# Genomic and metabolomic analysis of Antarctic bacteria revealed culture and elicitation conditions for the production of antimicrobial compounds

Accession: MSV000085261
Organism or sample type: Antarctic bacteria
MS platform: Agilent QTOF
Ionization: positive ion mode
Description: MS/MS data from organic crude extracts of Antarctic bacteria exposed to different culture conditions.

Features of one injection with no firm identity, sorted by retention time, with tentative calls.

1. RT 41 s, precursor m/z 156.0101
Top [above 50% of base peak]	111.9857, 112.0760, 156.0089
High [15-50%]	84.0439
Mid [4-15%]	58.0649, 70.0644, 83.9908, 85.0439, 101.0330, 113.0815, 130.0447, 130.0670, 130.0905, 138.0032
No annotation.

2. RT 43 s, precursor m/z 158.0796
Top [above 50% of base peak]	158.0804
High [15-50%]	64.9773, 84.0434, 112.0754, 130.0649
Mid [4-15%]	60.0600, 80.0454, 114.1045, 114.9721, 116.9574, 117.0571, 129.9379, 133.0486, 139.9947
Ion formula C7H12NO3+; adduct and structure open. A better scan would help confirm this.

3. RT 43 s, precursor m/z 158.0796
Top [above 50% of base peak]	56.0493 [C3H6N+], 58.0641 [C3H8N+], 77.0377 [C6H5+ (loss of CH7NO3)], 130.0639
High [15-50%]	51.0207, 78.0396, 79.0397, 83.0454, 84.0437 [C4H6NO+ (loss of C3H6O2)], 94.0636 [C6H8N+ (loss of CH2O2 + H2O)], 103.0604, 129.0571, 133.0437
Mid [4-15%]	54.0324 [C3H4N+]
C7H12NO3+; most likely C7H11NO3 as [M+H]+. No structure assigned. A better scan would help confirm this. Confidence 0.73.

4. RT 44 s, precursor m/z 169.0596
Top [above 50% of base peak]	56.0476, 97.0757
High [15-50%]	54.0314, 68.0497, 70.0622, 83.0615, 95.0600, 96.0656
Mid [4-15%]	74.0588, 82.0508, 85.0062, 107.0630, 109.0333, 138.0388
Best ion formula, uncertain: C7H9N2O3+. A better scan would help confirm this.

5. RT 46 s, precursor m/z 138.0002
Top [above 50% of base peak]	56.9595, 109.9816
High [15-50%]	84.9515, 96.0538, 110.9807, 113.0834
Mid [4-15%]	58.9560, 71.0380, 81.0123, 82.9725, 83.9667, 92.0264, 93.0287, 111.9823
Reads as inorganic or metal-containing ion. Confidence 0.80.

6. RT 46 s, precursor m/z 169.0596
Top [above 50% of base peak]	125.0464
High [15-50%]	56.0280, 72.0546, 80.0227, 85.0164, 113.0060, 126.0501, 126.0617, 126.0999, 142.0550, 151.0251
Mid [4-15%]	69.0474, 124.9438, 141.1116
C7H9N2O3+; most likely C7H8N2O3 as [M+H]+. No structure assigned.

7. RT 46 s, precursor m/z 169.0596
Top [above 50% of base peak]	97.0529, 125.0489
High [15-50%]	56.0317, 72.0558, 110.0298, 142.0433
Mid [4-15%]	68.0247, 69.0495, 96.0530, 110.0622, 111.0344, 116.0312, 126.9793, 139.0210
Best ion formula, uncertain: C7H9N2O3+. Some main peaks are unassigned, so the spectrum may be mixed.

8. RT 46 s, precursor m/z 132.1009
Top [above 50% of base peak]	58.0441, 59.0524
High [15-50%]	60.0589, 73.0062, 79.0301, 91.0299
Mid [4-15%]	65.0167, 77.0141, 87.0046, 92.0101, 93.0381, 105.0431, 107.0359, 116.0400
Ion formula C6H14NO2+; adduct and structure open. A better scan would help confirm this. Some main peaks are unassigned, so the spectrum may be mixed.

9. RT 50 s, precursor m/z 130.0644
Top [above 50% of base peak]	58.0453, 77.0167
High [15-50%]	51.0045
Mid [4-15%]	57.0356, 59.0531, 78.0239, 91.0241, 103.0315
Best ion formula, uncertain: C9H8N+. A better scan would help confirm this. Some main peaks are unassigned, so the spectrum may be mixed.

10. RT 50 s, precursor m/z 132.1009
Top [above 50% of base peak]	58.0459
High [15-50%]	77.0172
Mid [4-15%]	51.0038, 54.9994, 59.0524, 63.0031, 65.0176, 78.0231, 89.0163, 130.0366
Ion formula C6H14NO2+; adduct and structure open. A better scan would help confirm this. Some main peaks are unassigned, so the spectrum may be mixed.

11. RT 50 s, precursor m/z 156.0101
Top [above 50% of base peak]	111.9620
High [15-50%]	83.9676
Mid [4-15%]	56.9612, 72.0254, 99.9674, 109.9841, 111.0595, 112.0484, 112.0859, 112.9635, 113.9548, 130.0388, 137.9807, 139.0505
Tentative formulas, best first: C6H6NO2S+ (30% of fragment height).

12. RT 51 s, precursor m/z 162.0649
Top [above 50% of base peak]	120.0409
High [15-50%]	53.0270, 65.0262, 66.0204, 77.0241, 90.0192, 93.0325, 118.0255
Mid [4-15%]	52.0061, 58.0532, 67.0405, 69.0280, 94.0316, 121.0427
Best ion formula, uncertain: C8H8N3O+. A better scan would help confirm this. Some main peaks are unassigned, so the spectrum may be mixed.

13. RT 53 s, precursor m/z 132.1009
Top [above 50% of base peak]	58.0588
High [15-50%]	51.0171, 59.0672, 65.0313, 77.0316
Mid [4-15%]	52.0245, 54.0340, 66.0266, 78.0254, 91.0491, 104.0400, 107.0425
Best ion formula, uncertain: C6H14NO2+. A better scan would help confirm this. Some main peaks are unassigned, so the spectrum may be mixed.

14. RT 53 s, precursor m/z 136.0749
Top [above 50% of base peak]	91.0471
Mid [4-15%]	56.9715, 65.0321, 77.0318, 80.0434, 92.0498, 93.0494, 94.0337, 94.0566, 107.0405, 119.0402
Ion formula C8H10NO+; adduct and structure open. Some main peaks are unassigned, so the spectrum may be mixed.

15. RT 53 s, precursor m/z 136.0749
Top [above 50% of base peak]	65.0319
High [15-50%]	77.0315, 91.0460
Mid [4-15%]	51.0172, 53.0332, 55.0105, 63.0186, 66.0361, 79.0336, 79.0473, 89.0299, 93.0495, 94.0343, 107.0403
Ion formula C8H10NO+; adduct and structure open. A better scan would help confirm this. Some main peaks are unassigned, so the spectrum may be mixed.

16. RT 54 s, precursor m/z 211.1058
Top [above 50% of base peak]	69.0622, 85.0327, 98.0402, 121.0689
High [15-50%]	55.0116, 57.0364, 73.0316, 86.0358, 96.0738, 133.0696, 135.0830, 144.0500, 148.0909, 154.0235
Unassigned.

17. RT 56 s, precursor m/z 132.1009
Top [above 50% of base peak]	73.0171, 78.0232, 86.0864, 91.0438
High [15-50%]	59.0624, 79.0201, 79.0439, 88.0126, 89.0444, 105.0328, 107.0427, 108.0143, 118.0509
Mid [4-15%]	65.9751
Best ion formula, uncertain: C6H14NO2+. A better scan would help confirm this.

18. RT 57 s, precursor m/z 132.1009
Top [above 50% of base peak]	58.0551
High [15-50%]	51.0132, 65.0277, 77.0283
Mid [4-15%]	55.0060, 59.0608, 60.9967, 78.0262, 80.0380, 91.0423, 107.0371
Best ion formula, uncertain: C6H14NO2+. A better scan would help confirm this. Some main peaks are unassigned, so the spectrum may be mixed.

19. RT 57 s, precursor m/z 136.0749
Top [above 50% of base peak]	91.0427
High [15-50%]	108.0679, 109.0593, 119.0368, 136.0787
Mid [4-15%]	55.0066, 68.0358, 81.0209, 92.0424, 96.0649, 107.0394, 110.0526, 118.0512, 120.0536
Best ion formula, uncertain: C8H10NO+.

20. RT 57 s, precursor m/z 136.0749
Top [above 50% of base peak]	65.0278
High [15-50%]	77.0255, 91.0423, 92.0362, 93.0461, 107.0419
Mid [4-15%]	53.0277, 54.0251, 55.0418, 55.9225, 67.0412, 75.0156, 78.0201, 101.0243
Ion formula C8H10NO+; adduct and structure open. A better scan would help confirm this. Some main peaks are unassigned, so the spectrum may be mixed.

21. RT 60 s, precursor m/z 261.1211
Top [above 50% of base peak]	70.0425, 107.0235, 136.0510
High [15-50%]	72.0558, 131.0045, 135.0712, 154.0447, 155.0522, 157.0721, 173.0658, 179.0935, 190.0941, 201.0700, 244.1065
Ion formula C14H17N2O3+; adduct and structure open. A better scan would help confirm this. Some main peaks are unassigned, so the spectrum may be mixed.

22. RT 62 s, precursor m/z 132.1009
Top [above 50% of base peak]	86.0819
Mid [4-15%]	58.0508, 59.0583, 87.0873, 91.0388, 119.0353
Best ion formula, uncertain: C6H14NO2+. A better scan would help confirm this.

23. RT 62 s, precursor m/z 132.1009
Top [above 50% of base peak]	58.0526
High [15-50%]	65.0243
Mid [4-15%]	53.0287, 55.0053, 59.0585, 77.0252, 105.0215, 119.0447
Ion formula C6H14NO2+; adduct and structure open. A better scan would help confirm this. Some main peaks are unassigned, so the spectrum may be mixed.

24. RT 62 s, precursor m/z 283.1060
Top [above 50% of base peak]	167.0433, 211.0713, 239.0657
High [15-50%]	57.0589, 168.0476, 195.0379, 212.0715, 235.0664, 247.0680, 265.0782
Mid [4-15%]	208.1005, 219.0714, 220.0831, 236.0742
Ion formula C16H15N2O3+; adduct and structure open. A better scan would help confirm this. Some main peaks are unassigned, so the spectrum may be mixed.

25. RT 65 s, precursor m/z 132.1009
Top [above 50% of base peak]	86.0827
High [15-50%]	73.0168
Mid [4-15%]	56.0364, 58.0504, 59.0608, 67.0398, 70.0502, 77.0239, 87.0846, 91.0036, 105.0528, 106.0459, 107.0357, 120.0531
Ion formula C6H14NO2+; adduct and structure open. A better scan would help confirm this.

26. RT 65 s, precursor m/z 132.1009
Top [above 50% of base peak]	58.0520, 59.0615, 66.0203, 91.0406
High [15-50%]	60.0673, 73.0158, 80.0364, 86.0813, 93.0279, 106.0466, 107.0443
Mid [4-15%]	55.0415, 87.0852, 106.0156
Best ion formula, uncertain: C6H14NO2+. A better scan would help confirm this. Some main peaks are unassigned, so the spectrum may be mixed.

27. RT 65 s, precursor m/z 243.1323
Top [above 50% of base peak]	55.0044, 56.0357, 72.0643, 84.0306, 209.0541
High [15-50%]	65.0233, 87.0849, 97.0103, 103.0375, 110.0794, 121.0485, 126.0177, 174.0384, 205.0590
Small ions: 103.0375 C4H7O3+. Tentative formulas, best first: C11H19N2O4+ (52% of fragment height).

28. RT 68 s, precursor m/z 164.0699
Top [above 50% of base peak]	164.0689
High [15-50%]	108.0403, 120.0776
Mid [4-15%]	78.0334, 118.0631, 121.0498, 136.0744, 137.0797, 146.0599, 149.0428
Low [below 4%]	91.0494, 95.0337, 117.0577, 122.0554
C9H10NO2+; most likely C9H9NO2 as [M+H]+. No structure assigned.

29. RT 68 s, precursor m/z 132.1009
Top [above 50% of base peak]	58.0637 [C3H8N+ (loss of C3H6O2)]
High [15-50%]	51.0200
Mid [4-15%]	58.9944, 65.0115, 67.0271, 77.0367, 78.0406, 89.0360, 91.0531, 92.0236, 119.0352
C6H14NO2+; most likely C6H13NO2 as [M+H]+. No structure assigned. A better scan would help confirm this. Confidence 0.70.
